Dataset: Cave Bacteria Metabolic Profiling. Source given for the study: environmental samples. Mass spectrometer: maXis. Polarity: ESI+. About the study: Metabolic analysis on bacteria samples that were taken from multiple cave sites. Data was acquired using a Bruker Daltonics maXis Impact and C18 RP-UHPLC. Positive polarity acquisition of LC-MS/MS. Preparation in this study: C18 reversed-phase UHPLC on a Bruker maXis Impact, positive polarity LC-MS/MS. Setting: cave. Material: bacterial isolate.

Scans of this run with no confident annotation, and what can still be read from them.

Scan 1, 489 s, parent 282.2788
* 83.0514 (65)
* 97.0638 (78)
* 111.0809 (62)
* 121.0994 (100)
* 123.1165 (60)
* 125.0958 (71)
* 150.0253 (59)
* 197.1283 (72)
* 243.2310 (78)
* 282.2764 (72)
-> Tentative composition C18H36NO+. This scan alone may not settle the call. Some main peaks are unassigned, so the spectrum may be mixed.

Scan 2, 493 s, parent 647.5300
* 137.0684 (58) [C5H10N2NaO+]
* 301.1375 (9)
* 305.2481 (9)
* 321.2358 (8)
* 341.1894 (7)
* 351.2442 (13)
* 405.3102 (7) [C22H42N2NaO3+]
* 533.4534 (17)
* 534.4494 (9)
* 647.5316 (100) [C37H72N2NaO5+ precursor]
-> Tentatively 5-amino-2-(9-undecanoyloxyhenicosanoylamino)pentanoic acid, CCCCCCCCCCCCC(CCCCCCCC(=O)NC(CCCN)C(=O)O)OC(=O)CCCCCCCCCC or a related isomer (C37H72N2O5, [M+Na]+). Another ion of the same compound would help confirm this.

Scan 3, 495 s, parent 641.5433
* 115.0863 (100) [C5H11N2O+]
* 131.0817 (41) [C5H11N2O2+]
* 219.1738 (27) [C15H23O+]
* 308.2517 (20)
* 365.3147 (31) [C22H41N2O2+]
* 366.3038 (29) [C22H40NO3+]
* 367.2929 (20) [C21H39N2O3+]
* 398.2279 (23)
* 639.5639 (36)
* 641.5458 (38) [C37H73N2O6+ precursor]
-> Ion C37H73N2O6+, likely [M+H]+ of C37H72N2O6; structure open. This scan alone may not settle the call.
Chance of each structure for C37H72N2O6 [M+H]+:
CC(C)CCCCCCCCCCCC(CC(=O)NC(CCCN)C(=O)O)OC(=O)CC(O)CCCCCCCCCC(C)C (in silico): 0.08
CC(C)CCCCCCCCCCCC(O)CC(=O)NC(CCCN)C(=O)OC(CCCCCCCCCC(C)C)CC(=O)O (in silico): 0.03
none of these: 0.89

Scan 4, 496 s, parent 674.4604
* 219.1712 (19)
* 267.1221 (92) [C14H19O5+]
* 268.1255 (27)
* 323.1847 (100) [C18H27O5+]
* 324.1875 (22)
* 343.2155 (26)
* 415.1710 (38)
* 434.1752 (21)
* 471.2334 (34)
* 528.3041 (20)
-> Tentative composition C39H64NO8+. This scan alone may not settle the call.

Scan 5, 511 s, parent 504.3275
* 163.1136 (28) [C11H15O+]
* 190.1220 (25)
* 216.0987 (21) [C11H15NNaO2+]
* 218.1165 (20)
* 236.1274 (44)
* 332.1804 (21) [C17H27NNaO4+ loss of C10H20O2]
* 392.2004 (18) [C19H31NNaO6+ loss of C8H16]
* 444.3025 (72)
* 502.3134 (25)
* 504.3267 (100) [C27H47NNaO6+ precursor]
-> Ion C27H47NNaO6+, likely [M+Na]+ of C27H47NO6; structure open. This scan alone may not settle the call.

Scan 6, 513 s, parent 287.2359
* 95.0862 (18) [C7H11+ loss of C13H20O]
* 133.1012 (21) [C10H13+ loss of C10H18O]
* 135.0802 (15) [C9H11O+ loss of C11H20]
* 173.1335 (20) [C13H17+ loss of C7H14O]
* 187.1485 (15) [C14H19+ loss of C6H12O]
* 189.1617 (15) [C14H21+ loss of C6H10O]
* 243.2088 (16) [C18H27+ loss of C2H4O]
* 269.2230 (23)
* 285.2190 (16)
* 287.2338 (100) [C20H31O+ precursor]
-> Composition C20H31O+; not identified further.

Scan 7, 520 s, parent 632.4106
* 244.1337 (14)
* 321.2349 (17)
* 327.2261 (17) [C20H32NaO2+]
* 460.2635 (16) [C24H39NNaO6+ loss of C10H20O2]
* 461.2700 (20)
* 520.2876 (19) [C26H43NNaO8+ loss of C8H16]
* 572.3868 (36) [C32H55NNaO6+ loss of C2H4O2]
* 573.3875 (18)
* 630.3981 (13)
* 632.4125 (100) [C34H59NNaO8+ precursor]
-> Tentative composition C34H59NNaO8+. This scan alone may not settle the call.

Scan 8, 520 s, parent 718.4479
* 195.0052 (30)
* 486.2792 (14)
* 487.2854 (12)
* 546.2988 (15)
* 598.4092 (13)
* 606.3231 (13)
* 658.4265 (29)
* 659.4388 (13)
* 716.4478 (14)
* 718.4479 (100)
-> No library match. No confident formula. Neutral losses: C2H4O2 to 658.4265.

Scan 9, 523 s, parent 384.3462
* 86.0959 (20) [C5H12N+]
* 97.1024 (25) [C7H13+]
* 109.1019 (33) [C8H13+]
* 111.1171 (24) [C8H15+]
* 149.1351 (22)
* 163.1472 (32) [C12H19+]
* 321.3150 (20) [C22H41O+ loss of CH5NO2]
* 338.3370 (71)
* 339.3454 (24)
* 382.4381 (100)
-> Ion C23H46NO3+, likely [M+H]+ of C23H45NO3; structure open.
Chance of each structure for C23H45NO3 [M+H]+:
23-amino-23-oxotricosanoic acid, NC(=O)CCCCCCCCCCCCCCCCCCCCCC(=O)O: 0.10
none of these: 0.90

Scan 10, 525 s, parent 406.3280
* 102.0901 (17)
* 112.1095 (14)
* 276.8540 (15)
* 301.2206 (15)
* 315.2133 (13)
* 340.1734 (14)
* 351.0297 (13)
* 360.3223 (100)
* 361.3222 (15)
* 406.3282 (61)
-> Tentative composition C25H44NO3+. This scan alone may not settle the call.

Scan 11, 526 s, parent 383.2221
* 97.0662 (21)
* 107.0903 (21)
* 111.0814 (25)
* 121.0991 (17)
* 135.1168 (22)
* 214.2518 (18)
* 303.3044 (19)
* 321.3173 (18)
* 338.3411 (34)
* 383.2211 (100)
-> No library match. No confident formula.

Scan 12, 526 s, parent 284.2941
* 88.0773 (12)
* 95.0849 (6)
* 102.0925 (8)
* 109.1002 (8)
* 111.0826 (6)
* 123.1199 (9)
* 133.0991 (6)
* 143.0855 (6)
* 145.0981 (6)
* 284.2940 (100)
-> Tentative composition C18H38NO+.

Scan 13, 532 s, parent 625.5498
* 115.0869 (100) [C5H11N2O+]
* 116.0705 (16) [C5H10NO2+]
* 347.3043 (13)
* 357.3095 (10) [C20H41N2O3+]
* 365.3148 (50) [C22H41N2O2+]
* 366.3032 (21) [C22H40NO3+]
* 383.3249 (42) [C22H43N2O3+]
* 622.0273 (61)
* 623.0298 (48)
* 625.5488 (53) [C37H73N2O5+ precursor]
-> Ion C37H73N2O5+, likely [M+H]+ of C37H72N2O5; structure open. Likely class: Carboxylic acids and derivatives.
Chance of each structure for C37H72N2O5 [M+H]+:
Ornithine-containing lipid, CC(C)CCCCCCCCCCCC(=O)OC(CCCCCCCCCCCC(C)C)CC(=O)NC(CCCN)C(=O)O: 0.15
CCCCCCCCCCCCCCC(CC(=O)NC(CCCN)C(=O)O)OC(=O)CCCCCCCCCCCC(C)C (in silico): 0.03
none of these: 0.82

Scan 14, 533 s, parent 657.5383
* 114.0551 (25) [C5H8NO2+]
* 131.0814 (100) [C5H11N2O2+]
* 149.0913 (8) [C5H13N2O3+]
* 233.2262 (7) [C17H29+]
* 363.2990 (10)
* 381.3096 (78) [C22H41N2O3+]
* 382.3115 (28)
* 399.3193 (27) [C22H43N2O4+]
* 400.3226 (10)
* 657.5375 (35) [C37H73N2O7+ precursor]
-> Ion C37H73N2O7+, likely [M+H]+ of C37H72N2O7; structure open.

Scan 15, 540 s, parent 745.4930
* 195.0015 (100)
* 196.0075 (6)
* 551.5020 (9)
* 552.4952 (8)
* 553.5104 (6)
* 573.4871 (8)
* 605.5482 (10) [C37H74NaO4+ loss of CHO6P]
* 629.5217 (11)
* 630.5280 (7)
* 745.4935 (12) [C38H75NaO10P+ precursor]
-> Tentative composition C38H75NaO10P+.
